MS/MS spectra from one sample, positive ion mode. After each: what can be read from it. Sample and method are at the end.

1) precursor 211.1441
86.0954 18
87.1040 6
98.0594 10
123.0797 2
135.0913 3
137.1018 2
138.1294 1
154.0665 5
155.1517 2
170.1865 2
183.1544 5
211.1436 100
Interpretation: Likely formula C11H18N2O2 ([M+H]+, ion C11H19N2O2+). (p = 0.86). RT 8.2 min.
Peak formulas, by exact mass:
211.1436: C11H19N2O2+ (precursor)
155.1517: C9H19N2+ (C2O2 lost)
135.0913: C8H11N2+ (C3H8O2 lost)
123.0797: C8H11O+ (C3H8N2O lost)
98.0594: C5H8NO+ (C6H11NO lost)
86.0954: C5H12N+ (C6H7NO2 lost)

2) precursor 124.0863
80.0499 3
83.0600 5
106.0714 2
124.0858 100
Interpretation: Best ion formula, uncertain: C6H10N3+. (p = 0.89). RT 8.3 min.
Peak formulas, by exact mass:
124.0858: C6H10N3+ (precursor)
83.0600: C4H7N2+ (C2H3N lost)
80.0499: C5H6N+ (CH4N2 lost)

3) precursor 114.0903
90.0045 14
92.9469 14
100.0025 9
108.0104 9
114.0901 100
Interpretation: Best ion formula, uncertain: C6H12NO+. A better scan would help confirm this. RT 8.4 min.

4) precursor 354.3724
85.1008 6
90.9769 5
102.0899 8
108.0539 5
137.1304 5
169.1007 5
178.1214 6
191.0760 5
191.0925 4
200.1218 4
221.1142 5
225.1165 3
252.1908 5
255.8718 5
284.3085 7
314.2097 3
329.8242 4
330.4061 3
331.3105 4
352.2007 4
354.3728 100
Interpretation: Best ion formula, uncertain: C23H48NO+. A better scan would help confirm this. RT 8.2 min.

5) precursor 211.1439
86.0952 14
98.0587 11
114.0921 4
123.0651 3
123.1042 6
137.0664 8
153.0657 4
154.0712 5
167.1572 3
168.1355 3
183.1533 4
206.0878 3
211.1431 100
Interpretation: [M+H]+ of C11H18N2O2; a weak lead is Cyclo(proline-leucine), CC(C)CC1NC(=O)C2CCCN2C1=O or something close to it. (p = 0.60). RT 8.3 min.
Peak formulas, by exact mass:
211.1431: C11H19N2O2+ (precursor)
168.1355: C10H18NO+ (HNCO lost)
153.0657: C7H9N2O2+ (C4H10 lost)
114.0921: C6H12NO+ (C5H7NO lost)
98.0587: C5H8NO+ (C6H11NO lost)
86.0952: C5H12N+ (C6H7NO2 lost)
Ranked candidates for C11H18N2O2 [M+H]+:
0.39 Cyclo(proline-leucine), CC(C)CC1NC(=O)C2CCCN2C1=O
0.14 CCCCC1NC(=O)C2CCCN2C1=O
0.47 something else

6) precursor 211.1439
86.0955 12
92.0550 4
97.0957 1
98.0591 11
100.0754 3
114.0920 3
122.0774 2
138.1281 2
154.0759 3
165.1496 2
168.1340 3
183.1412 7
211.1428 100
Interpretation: Likely formula C11H18N2O2 ([M+H]+, ion C11H19N2O2+). (p = 0.84). RT 8.3 min.
Peak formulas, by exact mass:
211.1428: C11H19N2O2+ (precursor)
138.1281: C9H16N+ (C2H3NO2 lost)
114.0920: C6H12NO+ (C5H7NO lost)
100.0754: C5H10NO+ (C6H9NO lost)
98.0591: C5H8NO+ (C6H11NO lost)
86.0955: C5H12N+ (C6H7NO2 lost)
Ranked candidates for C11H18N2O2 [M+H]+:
0.13 Cyclo(proline-leucine), CC(C)CC1NC(=O)C2CCCN2C1=O
0.87 something else

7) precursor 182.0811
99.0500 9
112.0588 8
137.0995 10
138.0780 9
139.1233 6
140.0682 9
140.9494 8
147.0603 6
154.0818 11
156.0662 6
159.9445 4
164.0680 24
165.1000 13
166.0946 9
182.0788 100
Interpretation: Best ion formula, uncertain: C9H12NO3+. RT 8.0 min.

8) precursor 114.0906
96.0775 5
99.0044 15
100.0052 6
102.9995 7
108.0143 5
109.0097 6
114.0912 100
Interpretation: The ion is C6H12NO+. A better scan would help confirm this. RT 8.3 min.

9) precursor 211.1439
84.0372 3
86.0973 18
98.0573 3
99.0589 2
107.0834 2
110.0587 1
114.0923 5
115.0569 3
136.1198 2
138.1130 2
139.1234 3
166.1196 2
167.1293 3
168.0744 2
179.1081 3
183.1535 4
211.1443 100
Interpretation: Best ion formula, uncertain: C11H19N2O2+. RT 8.4 min.

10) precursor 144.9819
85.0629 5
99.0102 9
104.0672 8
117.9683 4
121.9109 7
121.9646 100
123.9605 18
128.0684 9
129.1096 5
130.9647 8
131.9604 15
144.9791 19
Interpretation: Reads as inorganic or metal-containing ion. (p = 0.80). RT 8.2 min.

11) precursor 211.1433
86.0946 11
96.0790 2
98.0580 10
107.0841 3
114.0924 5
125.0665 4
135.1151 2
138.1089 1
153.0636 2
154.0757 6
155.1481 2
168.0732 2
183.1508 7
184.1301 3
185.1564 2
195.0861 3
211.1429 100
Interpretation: [M+H]+ of C11H18N2O2; a weak lead is Cyclo(proline-leucine), CC(C)CC1NC(=O)C2CCCN2C1=O or something close to it. Likely class: Carboxylic acids and derivatives. (p = 0.60). RT 8.3 min.
Peak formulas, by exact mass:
211.1429: C11H19N2O2+ (precursor)
184.1301: C10H18NO2+ (HCN lost)
153.0636: C7H9N2O2+ (C4H10 lost)
135.1151: C10H15+ (CH4N2O2 lost)
107.0841: C8H11+ (C3H8N2O2 lost)
98.0580: C5H8NO+ (C6H11NO lost)
96.0790: C6H10N+ (C5H9NO2 lost)
86.0946: C5H12N+ (C6H7NO2 lost)
Ranked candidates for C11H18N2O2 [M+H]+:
0.39 Cyclo(proline-leucine), CC(C)CC1NC(=O)C2CCCN2C1=O
0.04 CCCCC1NC(=O)C2CCCN2C1=O
0.57 something else

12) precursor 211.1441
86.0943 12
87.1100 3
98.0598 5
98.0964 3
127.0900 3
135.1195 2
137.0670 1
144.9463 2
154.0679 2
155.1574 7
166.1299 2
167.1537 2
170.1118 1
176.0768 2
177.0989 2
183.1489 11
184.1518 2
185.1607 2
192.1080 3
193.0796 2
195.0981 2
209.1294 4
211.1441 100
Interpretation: Likely formula C11H18N2O2 ([M+H]+, ion C11H19N2O2+). RT 8.0 min.

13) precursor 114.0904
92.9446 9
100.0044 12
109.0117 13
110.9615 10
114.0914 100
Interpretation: Best ion formula, uncertain: C6H12NO+. RT 8.4 min.

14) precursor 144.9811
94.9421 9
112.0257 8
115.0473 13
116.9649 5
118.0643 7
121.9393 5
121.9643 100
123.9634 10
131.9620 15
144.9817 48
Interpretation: Reads as inorganic or metal-containing ion. (p = 0.80). RT 8.1 min.

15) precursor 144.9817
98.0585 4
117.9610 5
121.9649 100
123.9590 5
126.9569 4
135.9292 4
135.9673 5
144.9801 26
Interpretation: Reads as inorganic or metal-containing ion. (p = 0.80). RT 8.2 min.

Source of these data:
Organism or sample type: Escherichia coli
Mass spectrometer: maXis 4G
Medium: tryptic soy broth
Extract: solid-phase extraction, methanol eluate
Material: culture supernatant
Title: AMG Bloom Attack
Keywords: bacteria, cultures, bloom
